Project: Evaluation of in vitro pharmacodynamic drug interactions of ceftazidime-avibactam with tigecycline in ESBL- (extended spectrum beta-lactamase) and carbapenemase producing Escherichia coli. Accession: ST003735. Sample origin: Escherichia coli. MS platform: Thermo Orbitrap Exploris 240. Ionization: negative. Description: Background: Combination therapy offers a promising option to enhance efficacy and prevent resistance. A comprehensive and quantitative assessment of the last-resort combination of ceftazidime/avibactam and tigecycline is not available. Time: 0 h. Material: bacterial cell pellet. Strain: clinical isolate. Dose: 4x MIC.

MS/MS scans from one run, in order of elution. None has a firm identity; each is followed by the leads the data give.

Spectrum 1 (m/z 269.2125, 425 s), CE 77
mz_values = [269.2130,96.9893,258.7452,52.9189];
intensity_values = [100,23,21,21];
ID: Best ion formula, uncertain: C16H29O3-. A better scan would help confirm this.

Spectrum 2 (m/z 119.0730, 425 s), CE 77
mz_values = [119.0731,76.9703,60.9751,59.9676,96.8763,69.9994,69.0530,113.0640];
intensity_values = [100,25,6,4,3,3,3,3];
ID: Likely inorganic or metal-containing ion.

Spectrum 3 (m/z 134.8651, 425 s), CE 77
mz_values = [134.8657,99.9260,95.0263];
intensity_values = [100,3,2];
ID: Likely inorganic or metal-containing ion. A better scan would help confirm this. The spectrum may be mixed.

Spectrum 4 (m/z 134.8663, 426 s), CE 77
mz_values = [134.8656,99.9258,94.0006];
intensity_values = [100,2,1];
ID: Likely inorganic or metal-containing ion. A better scan would help confirm this. The spectrum may be mixed.

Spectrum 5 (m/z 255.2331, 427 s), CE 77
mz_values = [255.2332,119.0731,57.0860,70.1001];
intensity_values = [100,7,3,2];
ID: Composition C16H31O2-; not identified further.

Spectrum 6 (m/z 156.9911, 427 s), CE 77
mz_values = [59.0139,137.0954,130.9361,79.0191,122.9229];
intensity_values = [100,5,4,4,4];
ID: Neutral losses: H3PO4 to 59.0139. Formula: undetermined. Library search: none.

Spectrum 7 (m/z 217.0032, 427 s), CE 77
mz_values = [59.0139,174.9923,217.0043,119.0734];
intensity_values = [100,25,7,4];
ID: Neutral losses: C2H2O to 174.9923. Formula: undetermined. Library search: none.

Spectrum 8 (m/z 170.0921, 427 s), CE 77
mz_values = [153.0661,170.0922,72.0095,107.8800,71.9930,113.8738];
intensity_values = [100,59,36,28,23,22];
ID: Neutral losses: NH3 to 153.0661. Formula: undetermined. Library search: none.

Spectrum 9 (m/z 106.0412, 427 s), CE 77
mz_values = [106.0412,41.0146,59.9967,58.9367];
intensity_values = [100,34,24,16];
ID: Composition C5H4N3-; not identified further.

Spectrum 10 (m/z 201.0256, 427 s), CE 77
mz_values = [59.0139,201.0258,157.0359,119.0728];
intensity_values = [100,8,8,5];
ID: Ranked ion formulas (unconfirmed): C5H13O4S2-, score 0.09. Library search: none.

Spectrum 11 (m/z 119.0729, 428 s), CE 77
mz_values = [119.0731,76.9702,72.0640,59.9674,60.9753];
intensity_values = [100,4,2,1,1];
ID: Likely inorganic or metal-containing ion. A better scan would help confirm this.

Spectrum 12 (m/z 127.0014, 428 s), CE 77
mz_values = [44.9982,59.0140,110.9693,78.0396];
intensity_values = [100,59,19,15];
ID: Reads as salt cluster ion (C3H4O4Na-).

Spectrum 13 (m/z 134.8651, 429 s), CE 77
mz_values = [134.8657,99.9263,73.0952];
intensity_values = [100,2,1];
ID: Likely inorganic or metal-containing ion. A better scan would help confirm this. The spectrum may be mixed.

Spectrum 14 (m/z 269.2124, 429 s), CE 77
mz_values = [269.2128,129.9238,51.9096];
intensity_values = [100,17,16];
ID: Best ion formula, uncertain: C16H29O3-. A better scan would help confirm this.

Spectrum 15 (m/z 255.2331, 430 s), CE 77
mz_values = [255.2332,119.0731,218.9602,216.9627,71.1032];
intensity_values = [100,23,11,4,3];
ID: Best ion formula, uncertain: C16H31O2-.

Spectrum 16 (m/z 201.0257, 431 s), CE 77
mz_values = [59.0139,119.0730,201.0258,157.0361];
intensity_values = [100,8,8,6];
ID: Ranked ion formulas (unconfirmed): C5H13O4S2-, score 0.12. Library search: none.

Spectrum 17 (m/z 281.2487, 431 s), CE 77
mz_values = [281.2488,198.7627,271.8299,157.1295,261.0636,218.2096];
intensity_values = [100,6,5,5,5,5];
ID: Composition C18H33O2-; not identified further.

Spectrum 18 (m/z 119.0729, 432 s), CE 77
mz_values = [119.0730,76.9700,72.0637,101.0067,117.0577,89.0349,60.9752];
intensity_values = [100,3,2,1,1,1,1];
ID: Likely inorganic or metal-containing ion. A better scan would help confirm this.

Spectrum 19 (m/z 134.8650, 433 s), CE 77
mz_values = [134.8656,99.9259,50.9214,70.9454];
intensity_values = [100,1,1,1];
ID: Likely inorganic or metal-containing ion. A better scan would help confirm this.

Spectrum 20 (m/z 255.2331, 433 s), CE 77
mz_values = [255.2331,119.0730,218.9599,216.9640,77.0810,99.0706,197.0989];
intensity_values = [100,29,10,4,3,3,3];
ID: Best ion formula, uncertain: C16H31O2-.

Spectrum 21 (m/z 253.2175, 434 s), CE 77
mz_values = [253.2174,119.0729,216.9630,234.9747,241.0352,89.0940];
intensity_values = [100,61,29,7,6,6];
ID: Best ion formula, uncertain: C16H29O2-. The spectrum may be mixed.

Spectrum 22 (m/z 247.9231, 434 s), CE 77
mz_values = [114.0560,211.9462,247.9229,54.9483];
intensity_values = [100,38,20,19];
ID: Likely inorganic or metal-containing ion. A better scan would help confirm this.

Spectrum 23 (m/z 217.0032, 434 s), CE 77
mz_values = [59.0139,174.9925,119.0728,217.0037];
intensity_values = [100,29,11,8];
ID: Neutral losses: C2H2O to 174.9925. Formula: undetermined. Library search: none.

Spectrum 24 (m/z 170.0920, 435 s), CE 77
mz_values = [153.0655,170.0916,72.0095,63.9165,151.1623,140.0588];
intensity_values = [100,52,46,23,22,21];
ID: Neutral losses: NH3 to 153.0655. Formula: undetermined. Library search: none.

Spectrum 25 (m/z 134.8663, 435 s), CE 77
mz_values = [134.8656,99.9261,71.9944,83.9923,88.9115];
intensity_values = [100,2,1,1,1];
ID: Likely inorganic or metal-containing ion. A better scan would help confirm this.

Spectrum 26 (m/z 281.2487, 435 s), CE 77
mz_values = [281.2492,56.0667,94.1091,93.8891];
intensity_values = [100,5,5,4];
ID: Composition C18H33O2-; not identified further.

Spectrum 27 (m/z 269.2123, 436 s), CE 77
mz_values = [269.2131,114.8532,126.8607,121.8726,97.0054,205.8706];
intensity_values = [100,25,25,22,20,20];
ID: Composition C16H29O3-; not identified further. May be an in-source fragment.

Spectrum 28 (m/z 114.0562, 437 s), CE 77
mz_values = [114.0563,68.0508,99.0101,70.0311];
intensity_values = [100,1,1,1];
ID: Composition C5H8NO2-; not identified further.

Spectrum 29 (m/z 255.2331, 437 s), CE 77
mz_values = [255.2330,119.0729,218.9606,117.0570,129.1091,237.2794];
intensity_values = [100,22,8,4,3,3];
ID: Best ion formula, uncertain: C16H31O2-.
